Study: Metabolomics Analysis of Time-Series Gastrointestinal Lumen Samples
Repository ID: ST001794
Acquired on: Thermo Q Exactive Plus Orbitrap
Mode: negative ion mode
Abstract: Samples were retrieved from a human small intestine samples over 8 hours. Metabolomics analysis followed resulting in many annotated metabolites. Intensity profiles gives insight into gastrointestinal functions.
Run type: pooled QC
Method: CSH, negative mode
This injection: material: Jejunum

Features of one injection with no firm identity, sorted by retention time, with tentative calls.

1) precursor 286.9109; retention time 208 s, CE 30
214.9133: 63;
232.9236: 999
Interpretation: Candidate ion formulas, none certain: C10H5BrClO3-, score 0.53. Top candidate: [M-H]- of C10H6BrClO3.

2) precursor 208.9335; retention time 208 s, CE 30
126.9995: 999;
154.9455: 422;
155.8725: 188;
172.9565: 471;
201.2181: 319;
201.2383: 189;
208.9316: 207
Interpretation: Mass differences fit HCl to 172.9565. Tentative composition C7H4Cl3O-. A better scan would help confirm this. Some main peaks are unassigned, so the spectrum may be mixed.

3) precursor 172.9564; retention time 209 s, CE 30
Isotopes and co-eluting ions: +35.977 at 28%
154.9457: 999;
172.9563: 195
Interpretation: Mass differences fit H2O to 154.9457. Tentative composition C7H3Cl2O-. May be an in-source fragment.

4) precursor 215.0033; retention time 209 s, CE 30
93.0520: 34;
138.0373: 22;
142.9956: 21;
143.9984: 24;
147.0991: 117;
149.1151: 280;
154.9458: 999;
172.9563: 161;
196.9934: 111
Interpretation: Candidate ion formulas, none certain: C10H9Cl2O-, score 0.40. The spectrum may be mixed.

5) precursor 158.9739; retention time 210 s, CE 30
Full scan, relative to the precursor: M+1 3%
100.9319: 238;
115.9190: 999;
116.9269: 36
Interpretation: Likely inorganic or metal-containing ion.

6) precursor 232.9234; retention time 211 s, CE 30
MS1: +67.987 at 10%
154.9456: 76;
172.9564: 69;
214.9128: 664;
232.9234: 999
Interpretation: Likely inorganic or metal-containing ion.

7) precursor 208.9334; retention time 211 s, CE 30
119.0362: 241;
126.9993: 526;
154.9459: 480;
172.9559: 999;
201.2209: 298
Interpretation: Mass differences fit HCl to 172.9559. C7H4Cl3O-; most likely C7H5Cl3O as [M-H]-. No structure assigned. A better scan would help confirm this.

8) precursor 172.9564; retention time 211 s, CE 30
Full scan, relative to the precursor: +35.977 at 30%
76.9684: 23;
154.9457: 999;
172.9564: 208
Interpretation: Mass differences fit H2O to 154.9457. Tentative composition C7H3Cl2O-. May be an in-source fragment.
